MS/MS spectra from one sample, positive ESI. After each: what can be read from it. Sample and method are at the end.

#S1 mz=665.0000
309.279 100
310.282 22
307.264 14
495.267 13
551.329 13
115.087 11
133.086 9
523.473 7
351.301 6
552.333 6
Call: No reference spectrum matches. No confident formula. Small ions: 133.086 C6H13O3+, 115.087 C5H11N2O+. Retention time: 1052 s.

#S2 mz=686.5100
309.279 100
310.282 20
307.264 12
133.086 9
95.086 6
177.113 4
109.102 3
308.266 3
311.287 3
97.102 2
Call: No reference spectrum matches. Candidate ion formulas, none certain: C38H73NO7P+ (score 0.57, explains 84%); C40H68N3O6+ (score 0.23, explains 80%). Top candidate: [M+H]+ of C38H72NO7P. If C38H73NO7P+: fragment formulas: 309.279 C20H37O2+, 307.264 C20H35O2+, 95.086 C7H11+. Retention time: 1052 s.

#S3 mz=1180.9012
309.279 100 C20H37O2+
310.282 23
307.263 15 C20H35O2+
308.266 4
95.086 4
Call: Tentative composition C64H126NO17+. Retention time: 1054 s.
Possible structures for C64H122O17 [M+NH4]+ (probability): CCCCCCCCC=CCCCCCCCC(=O)OCCOCCOCCOCCOCCOCCOCCOCCOCCOCCOCCOCCOCCOCCOC(=O)CCCCCCCC=CCCCCCCCC (in silico) 0.17; other 0.83

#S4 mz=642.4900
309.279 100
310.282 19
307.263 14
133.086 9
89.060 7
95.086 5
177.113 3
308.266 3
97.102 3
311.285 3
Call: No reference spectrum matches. No confident formula. Small ions: 133.086 C6H13O3+, 89.060 C4H9O2+. Retention time: 1057 s.

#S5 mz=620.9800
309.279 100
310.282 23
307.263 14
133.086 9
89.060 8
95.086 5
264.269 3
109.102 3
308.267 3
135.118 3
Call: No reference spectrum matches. No confident formula. Small ions: 133.086 C6H13O3+, 95.086 C7H11+, 89.060 C4H9O2+. Retention time: 1060 s.

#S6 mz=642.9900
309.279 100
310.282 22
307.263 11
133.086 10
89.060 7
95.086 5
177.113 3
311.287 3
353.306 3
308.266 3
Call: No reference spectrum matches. No confident formula. Small ions: 133.086 C6H13O3+, 89.060 C4H9O2+. Retention time: 1062 s.

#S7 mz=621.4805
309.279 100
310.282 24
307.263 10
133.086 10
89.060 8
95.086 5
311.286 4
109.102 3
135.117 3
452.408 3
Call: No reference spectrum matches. No confident formula. Small ions: 133.086 C6H13O3+, 95.086 C7H11+, 89.060 C4H9O2+. Retention time: 1063 s.

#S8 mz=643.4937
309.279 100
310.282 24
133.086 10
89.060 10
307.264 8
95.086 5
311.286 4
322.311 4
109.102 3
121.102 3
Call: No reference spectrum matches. No confident formula. Small ions: 133.086 C6H13O3+, 95.086 C7H11+, 89.060 C4H9O2+. Retention time: 1064 s.

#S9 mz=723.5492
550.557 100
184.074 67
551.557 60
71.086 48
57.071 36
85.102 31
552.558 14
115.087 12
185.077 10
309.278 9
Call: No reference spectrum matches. No confident formula. Small ions: 115.087 C5H11N2O+, 85.102 C6H13+, 71.086 C5H11+. Retention time: 1064 s.

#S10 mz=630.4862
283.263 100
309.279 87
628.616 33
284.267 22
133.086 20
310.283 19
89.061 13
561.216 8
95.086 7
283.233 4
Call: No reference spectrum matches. No confident formula. Small ions: 95.086 C7H11+, 89.061 C4H9O2+. Retention time: 1068 s.

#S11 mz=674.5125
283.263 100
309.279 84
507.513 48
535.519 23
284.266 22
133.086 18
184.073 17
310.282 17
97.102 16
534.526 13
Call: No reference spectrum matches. No confident formula. Small ions: 97.102 C7H13+. Retention time: 1073 s.

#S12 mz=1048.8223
309.279 100 C20H37O2+
310.283 22
307.264 12 C20H35O2+
308.268 4
95.086 3
311.287 2
Call: Ion C58H114NO14+, likely [M+NH4]+ of C58H110O14; structure open. Retention time: 1076 s.
Possible structures for C58H110O14 [M+NH4]+ (probability): CCCCCCCCC=CCCCCCCCC(=O)OCCOCCOCCOCCOCCOCCOCCOCCOCCOCCOCCOC(=O)CCCCCCCC=CCCCCCCCC (in silico) 0.20; other 0.80

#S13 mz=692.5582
115.087 100
71.086 52 C5H11+
85.102 45 C6H13+
57.071 36 C4H9+
551.505 28 C35H67O4+
58.066 27 C3H8N+
537.526 24 C35H69O3+
70.066 21 C4H8N+
95.086 17 C7H11+
97.102 16 C7H13+
Call: Tentative composition C38H79NO7P+. A better scan would help confirm this. Retention time: 1079 s.

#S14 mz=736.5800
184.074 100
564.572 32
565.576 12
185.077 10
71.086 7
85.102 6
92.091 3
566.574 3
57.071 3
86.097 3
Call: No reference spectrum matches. No confident formula. Small ions: 85.102 C6H13+, 71.086 C5H11+. Retention time: 1079 s.

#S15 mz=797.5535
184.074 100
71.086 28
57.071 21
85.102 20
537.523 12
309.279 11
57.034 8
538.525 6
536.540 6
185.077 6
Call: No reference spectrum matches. No confident formula. Small ions: 85.102 C6H13+, 71.086 C5H11+, 57.071 C4H9+, 57.034 C3H5O+. Retention time: 1081 s.

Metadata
Species: Theonella swinhoei
Mass spectrometer: Q Exactive
Preparation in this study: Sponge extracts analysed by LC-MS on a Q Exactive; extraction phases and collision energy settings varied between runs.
Sample metadata: extract: 2-phase extraction
Title: Theonella swinhoei (white chemotype)
